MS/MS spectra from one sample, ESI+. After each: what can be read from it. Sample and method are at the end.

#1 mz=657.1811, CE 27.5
81.034 52 C5H5O+
81.070 51 C6H9+
91.055 161 C7H7+
119.049 247 C8H7O+
123.044 222 C7H7O2+
147.044 225 C9H7O2+
165.091 100 C10H13O2+
175.039 417 C10H7O3+
179.034 52 C9H7O4+
207.065 999 C11H11O4+
271.060 190 C15H11O5+
289.070 83 C15H13O6+
351.109 58 C17H19O8+
369.118 48 C17H21O9+
Assignment: Tentative composition C32H33O15+. (p = 0.57).

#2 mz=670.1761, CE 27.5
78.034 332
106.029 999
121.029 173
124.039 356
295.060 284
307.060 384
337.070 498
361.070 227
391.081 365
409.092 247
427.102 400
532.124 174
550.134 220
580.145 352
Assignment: Formula candidates: C32H32NO15+, score 0.89. Under C32H32NO15+: fragments: 580.145 C29H26NO12+, 550.134 C28H24NO11+, 532.124 C28H22NO10+, 427.102 C22H19O9+, 409.092 C22H17O8+, 391.081 C22H15O7+, 361.070 C21H13O6+, 337.070 C19H13O6+, 307.060 C18H11O5+, 295.060 C17H11O5+, 124.039 C6H6NO2+, 121.029 C7H5O2+, 106.029 C6H4NO+, 78.034 C5H4N+.

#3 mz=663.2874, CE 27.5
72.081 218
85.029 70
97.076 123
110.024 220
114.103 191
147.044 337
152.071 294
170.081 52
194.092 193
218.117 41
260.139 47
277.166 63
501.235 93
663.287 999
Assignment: Losses from the precursor: C6H10O5 to 501.235. Small ions: 170.081 C8H12NO3+, 152.071 C8H10NO2+, 114.103 C5H12N3+, 110.024 C5H4NO2+, 97.076 C5H9N2+, 85.029 C4H5O2+.

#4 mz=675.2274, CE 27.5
69.034 66 C4H5O+
85.029 127 C4H5O2+
310.047 193 C17H10O6+•
325.070 999 C18H13O6+
365.101 131 C21H17O6+
381.133 159 C22H21O6+
391.081 139 C22H15O7+
403.081 155
421.091 132 C23H17O8+
465.154 108 C26H25O8+
477.152 74
495.163 98
513.174 121 C27H29O10+
543.185 172 C28H31O11+
Assignment: Tentative composition C33H39O15+. (p = 0.89).

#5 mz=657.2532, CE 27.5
69.034 94 C4H5O+
85.029 171 C4H5O2+
85.065 83 C5H9O+
167.070 144 C9H11O3+
310.047 234 C17H10O6+•
325.070 935 C18H13O6+
351.123 69 C21H19O5+
367.118 127 C21H19O6+
377.102 241 C22H17O6+
393.134 74 C23H21O6+
395.112 183 C22H19O7+
477.191 107 C28H29O7+
495.201 999 C28H31O8+
639.243 125 C34H39O12+ (H2O lost)
Assignment: Likely formula C34H40O13 ([M+H]+, ion C34H41O13+). (p = 0.77).

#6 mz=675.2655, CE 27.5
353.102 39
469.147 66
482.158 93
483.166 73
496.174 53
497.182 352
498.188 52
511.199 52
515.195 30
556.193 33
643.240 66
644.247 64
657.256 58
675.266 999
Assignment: Losses from the precursor: H2O to 657.256, CH4O to 643.240. Formula candidates: C32H40FN4O11+, score 0.81; C35H39N4O10+, score 0.19. Top candidate: [M+H]+ of C32H39FN4O11. Under C32H40FN4O11+: assigned ions: 657.256 C32H38FN4O10+, 643.240 C31H36FN4O10+, 515.195 C25H28FN4O7+, 482.158 C21H25FN3O9+, 469.147 C20H25N2O11+, 353.102 C20H17O6+.

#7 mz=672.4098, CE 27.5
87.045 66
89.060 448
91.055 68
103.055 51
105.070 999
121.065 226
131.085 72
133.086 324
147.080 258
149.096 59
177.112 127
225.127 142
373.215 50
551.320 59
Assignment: Formula candidates: C38H58NO9+, score 0.86. Under C38H58NO9+: peaks explained: 551.320 C30H47O9+, 225.127 C16H17O+, 149.096 C10H13O+, 147.080 C10H11O+, 131.085 C10H11+, 121.065 C8H9O+, 105.070 C8H9+, 103.055 C8H7+, 91.055 C7H7+, 87.045 C4H7O2+.

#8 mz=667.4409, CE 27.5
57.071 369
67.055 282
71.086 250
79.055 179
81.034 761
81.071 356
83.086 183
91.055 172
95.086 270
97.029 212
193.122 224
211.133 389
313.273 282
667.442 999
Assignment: Small ions: 97.029 C5H5O2+, 95.086 C7H11+, 91.055 C7H7+, 83.086 C6H11+, 81.071 C6H9+, 81.034 C5H5O+, 79.055 C6H7+. Commonly read as 91.055 (benzyl or tropylium), though other structures fit.

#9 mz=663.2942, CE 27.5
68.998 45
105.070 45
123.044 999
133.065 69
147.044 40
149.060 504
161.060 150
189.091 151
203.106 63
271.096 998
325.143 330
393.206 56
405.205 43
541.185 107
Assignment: Small ions: 123.044 C7H7O2+. Formula candidates: C41H43O8+, score 0.47; C33H47N2O10S+, score 0.26.

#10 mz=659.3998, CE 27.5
67.055 44 C5H7+
81.071 59 C6H9+
85.065 134 C5H9O+
93.070 68 C7H9+
95.086 45 C7H11+
109.101 45 C8H13+
127.039 43 C6H7O3+
139.075 43 C8H11O2+
149.060 54 C9H9O2+
151.075 41 C9H11O2+
167.070 999 C9H11O3+
443.317 60
461.327 132 C28H45O5+
479.338 62 C28H47O6+
Assignment: Likely formula C34H58O12 ([M+H]+, ion C34H59O12+). (p = 0.77).

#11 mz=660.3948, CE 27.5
67.055 240 C5H7+
69.071 87 C5H9+
79.055 129 C6H7+
81.070 320 C6H9+
91.055 99 C7H7+
93.070 222 C7H9+
95.086 92 C7H11+
107.086 130 C8H11+
121.101 81 C9H13+
131.085 68 C10H11+
149.132 104 C11H17+
269.174 229 C15H25O4+
445.295 147
463.305 999 C27H43O6+
Assignment: Likely formula C33H54O12 ([M+NH4]+, ion C33H58NO12+). (p = 0.81).

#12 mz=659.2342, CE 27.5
437.162 113 C26H21N4O3+
493.192 84 C22H29N4O9+
508.174 62
509.185 51
512.163 76
521.182 119
553.208 188
581.203 425 C32H29N4O7+ (C2H6O3 lost)
599.211 185
613.229 223 C33H33N4O8+ (CH2O2 lost)
622.230 58
631.240 54 C33H35N4O9+ (CO lost)
641.224 999 C34H33N4O9+ (H2O lost)
659.234 354 C34H35N4O10+ (precursor)
Assignment: [M+H]+ of C34H34N4O10, probably Cc1c(CCC(=O)O)c2cc3[nH]c(cc4nc(cc5nc(cc1[nH]2)C(=O)C5(C)CC(=O)O)C(=O)C4(C)CC(=O)O)c(C)c3CCC(=O)O. Likely class: Tetrapyrroles and derivatives. (p = 0.73).
Chance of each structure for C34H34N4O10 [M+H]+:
- Cc1c(CCC(=O)O)c2cc3[nH]c(cc4nc(cc5nc(cc1[nH]2)C(=O)C5(C)CC(=O)O)C(=O)C4(C)CC(=O)O)c(C)c3CCC(=O)O, p=73%
- something else, p=27%

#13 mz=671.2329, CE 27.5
69.034 102 C4H5O+
85.029 145 C4H5O2+
127.039 116 C6H7O3+
295.060 301 C17H11O5+
303.101 155 C20H15O3+
331.096 684 C21H15O4+
349.107 999 C21H17O5+
365.102 465 C21H17O6+
405.169 272 C25H25O5+
553.170 170 C29H29O11+
567.222 131 C31H35O10+
597.160 238 C30H29O13+ (C4H10O lost)
609.233 126 C33H37O11+ (CH2O3 lost)
653.222 460 C34H37O13+ (H2O lost)
Assignment: Tentative composition C34H39O14+. (p = 0.83).

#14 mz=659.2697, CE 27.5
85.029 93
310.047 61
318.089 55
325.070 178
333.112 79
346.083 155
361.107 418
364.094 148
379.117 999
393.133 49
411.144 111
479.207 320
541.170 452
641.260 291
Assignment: Losses from the precursor: H2O to 641.260, C6H12O6 to 479.207. Formula candidates: C34H43O13+, score 0.84; C35H39N4O9+, score 0.15. Top candidate: [M+H]+ of C34H42O13. Under C34H43O13+: assigned ions: 641.260 C34H41O12+, 541.170 C28H29O11+, 479.207 C28H31O7+, 411.144 C23H23O7+, 393.133 C23H21O6+, 379.117 C22H19O6+, 361.107 C22H17O5+, 333.112 C21H17O4+, 325.070 C18H13O6+, 85.029 C4H5O2+.

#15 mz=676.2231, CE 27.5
71.050 345 C4H7O+
84.081 157 C5H10N+
85.029 344 C4H5O2+
121.029 129 C7H5O2+
128.071 136 C6H10NO2+
295.060 100 C17H11O5+
307.059 97 C18H11O5+
394.129 108 C22H20NO6+
440.134 238 C23H22NO8+
448.138 123 C25H22NO7+
494.142 166 C23H26O12+•
512.153 469 C23H28O13+•
530.164 567 C23H30O14+•
676.220 999 C32H38NO15+ (precursor)
Assignment: Tentative composition C32H38NO15+. (p = 0.59).

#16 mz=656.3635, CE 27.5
55.055 160 C4H7+
67.055 161 C5H7+
79.055 129 C6H7+
81.070 136 C6H9+
91.055 136 C7H7+
97.102 165 C7H13+
105.070 117 C8H9+
117.070 200 C9H9+
125.096 165 C8H13O+
131.086 140 C10H11+
215.143 237 C15H19O+
227.127 162 C12H19O4+
441.263 478
459.274 999 C27H39O6+
Assignment: Likely formula C33H50O12 ([M+NH4]+, ion C33H54NO12+). (p = 0.81).

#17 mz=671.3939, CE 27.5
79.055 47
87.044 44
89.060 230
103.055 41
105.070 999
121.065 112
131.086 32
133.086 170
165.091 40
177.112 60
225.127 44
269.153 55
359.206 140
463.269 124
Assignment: Small ions: 133.086 C6H13O3+, 121.065 C8H9O+, 105.070 C8H9+, 89.060 C4H9O2+. Commonly read as 133.086 (polyethylene glycol unit), 89.060 (polyethylene glycol unit), though other structures fit.

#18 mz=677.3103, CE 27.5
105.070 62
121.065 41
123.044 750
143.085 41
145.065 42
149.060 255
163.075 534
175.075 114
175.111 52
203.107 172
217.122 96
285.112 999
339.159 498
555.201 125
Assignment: Formula candidates: C42H45O8+, score 0.50. Top candidate: [M+H]+ of C42H44O8. Under C42H45O8+: main product ions: 555.201 C33H31O8+, 339.159 C21H23O4+, 285.112 C17H17O4+, 217.122 C14H17O2+, 203.107 C13H15O2+, 175.111 C12H15O+, 175.075 C11H11O2+, 163.075 C10H11O2+, 149.060 C9H9O2+, 145.065 C10H9O+, 143.085 C11H11+, 123.044 C7H7O2+, 121.065 C8H9O+, 105.070 C8H9+.

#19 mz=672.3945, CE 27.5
70.066 96 C4H8N+
79.055 66 C6H7+
81.071 118 C6H9+
95.050 59 C6H7O+
97.065 310 C6H9O+
98.097 182 C6H12N+
107.086 62 C8H11+
124.112 444 C8H14N+
125.060 156 C7H9O2+
133.101 52 C10H13+
356.170 61 C17H26NO7+
428.228 124 C21H34NO8+
654.384 182 C34H56NO11+ (H2O lost)
672.395 999 C34H58NO12+ (precursor)
Assignment: Tentative composition C34H58NO12+. (p = 0.68).

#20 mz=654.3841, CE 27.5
70.066 86 C4H8N+
79.055 69 C6H7+
81.071 95 C6H9+
95.050 357 C6H7O+
97.065 279 C6H9O+
98.097 170 C6H12N+
105.070 48 C8H9+
107.086 76 C8H11+
124.112 363 C8H14N+
125.060 134 C7H9O2+
133.101 109 C10H13+
428.228 122 C21H34NO8+
636.374 230 C34H54NO10+ (H2O lost)
654.384 999 C34H56NO11+ (precursor)
Assignment: Tentative composition C34H56NO11+. (p = 0.63).

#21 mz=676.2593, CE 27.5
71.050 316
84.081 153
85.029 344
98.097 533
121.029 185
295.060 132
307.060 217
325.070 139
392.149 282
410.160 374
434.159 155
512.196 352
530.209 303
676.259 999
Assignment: Formula candidates: C33H42NO14+, score 0.80. Under C33H42NO14+: fragment formulas: 512.196 C20H34NO14+, 434.159 C25H24NO6+, 410.160 C23H24NO6+, 392.149 C23H22NO5+, 325.070 C18H13O6+, 307.060 C18H11O5+, 295.060 C17H11O5+, 121.029 C7H5O2+, 98.097 C6H12N+, 85.029 C4H5O2+, 84.081 C5H10N+, 71.050 C4H7O+.

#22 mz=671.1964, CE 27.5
85.029 54 C4H5O2+
99.044 41 C5H7O2+
109.029 81 C6H5O2+
127.039 82 C6H7O3+
167.070 46 C9H11O3+
322.083 88
337.107 126 C20H17O5+
350.078 300 C20H14O6+•
365.102 999 C21H17O6+
527.155 47 C27H27O11+
609.196 147 C32H33O12+ (CH2O3 lost)
635.175 129 C33H31O13+ (2 H2O lost)
653.185 108 C33H33O14+ (H2O lost)
671.194 223 C33H35O15+ (precursor)
Assignment: Likely formula C33H34O15 ([M+H]+, ion C33H35O15+). (p = 0.72).

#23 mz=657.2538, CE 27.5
69.034 120 C4H5O+
85.029 203 C4H5O2+
85.065 370 C5H9O+
97.029 82 C5H5O2+
167.070 77 C9H11O3+
325.070 91 C18H13O6+
346.083 78
361.107 192 C22H17O5+
364.094 93
379.117 460 C22H19O6+
393.133 378 C23H21O6+
477.191 755 C28H29O7+
495.201 999 C28H31O8+
639.244 212 C34H39O12+ (H2O lost)
Assignment: Likely formula C34H40O13 ([M+H]+, ion C34H41O13+). (p = 0.81).

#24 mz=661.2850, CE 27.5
81.070 67 C6H9+
85.029 59 C4H5O2+
95.086 50 C7H11+
171.065 62 C8H11O4+
324.062 340 C18H12O6+•
339.086 999 C19H15O6+
345.097 34
357.096 347 C19H17O7+
445.331 34
463.342 45
481.222 58 C28H33O7+
499.233 114 C28H35O8+
501.139 47 C25H25O11+
519.149 283 C25H27O12+
Assignment: Tentative composition C34H45O13+. (p = 0.88).

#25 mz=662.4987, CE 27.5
55.055 330 C4H7+
67.055 999 C5H7+
79.055 636 C6H7+
81.071 739 C6H9+
91.055 644 C7H7+
93.070 780 C7H9+
95.086 470 C7H11+
105.070 435 C8H9+
107.086 415 C8H11+
119.086 448 C9H11+
121.102 319 C9H13+
131.086 347 C10H11+
133.102 297 C10H13+
335.257 621 C21H35O3+
Assignment: Tentative composition C39H68NO7+. (p = 0.59).

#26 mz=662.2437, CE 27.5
71.050 157 C4H7O+
84.081 156 C5H10N+
85.029 208 C4H5O2+
121.029 999 C7H5O2+
242.081 111 C14H12NO3+
307.060 103 C18H11O5+
378.133 108 C22H20NO5+
396.144 283 C22H22NO6+
420.144 246 C24H22NO6+
462.155 99
480.167 92 C26H26NO8+
498.176 490 C26H28NO9+
516.186 138 C26H30NO10+
662.234 332
Assignment: Tentative composition C32H40NO14+. (p = 0.83).

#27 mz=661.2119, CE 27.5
69.034 96 C4H5O+
81.034 78 C5H5O+
85.029 123 C4H5O2+
87.008 45 C3H3O3+
97.029 36
109.029 60 C6H5O2+
127.039 89 C6H7O3+
296.068 26
324.062 338 C18H12O6+•
339.086 999 C19H15O6+
357.096 224 C19H17O7+
381.096 30
395.149 52 C23H23O6+
413.159 696 C23H25O7+
Assignment: Likely formula C32H36O15 ([M+H]+, ion C32H37O15+). (p = 0.75).

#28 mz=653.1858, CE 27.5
69.034 152 C4H5O+
91.055 151 C7H7+
97.029 32
119.049 249 C8H7O+
127.039 114 C6H7O3+
147.044 263 C9H7O2+
167.070 33
175.039 508 C10H7O3+
207.065 999 C11H11O4+
270.052 54
285.075 282 C16H13O5+
287.055 32
351.107 130 C17H19O8+
369.118 147 C17H21O9+
Assignment: Likely formula C33H32O14 ([M+H]+, ion C33H33O14+). (p = 0.78).

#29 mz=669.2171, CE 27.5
69.034 163 C4H5O+
81.034 135 C5H5O+
85.029 217 C4H5O2+
97.029 69 C5H5O2+
109.029 101 C6H5O2+
127.039 138 C6H7O3+
331.096 105 C21H15O4+
349.107 191 C21H17O5+
385.143 94 C25H21O4+
403.154 999 C25H23O5+
421.164 701 C25H25O6+
607.217 266 C33H35O11+ (CH2O3 lost)
651.207 720 C34H35O13+ (H2O lost)
669.216 76 C34H37O14+ (precursor)
Assignment: Likely formula C34H36O14 ([M+H]+, ion C34H37O14+). (p = 0.76).

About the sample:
Source given for the study: Ormosia hosiei
Acquired on: Q Exactive
Data set: Reference metabolome of Ormosia hosiei, several tissues, redundant spectra removed
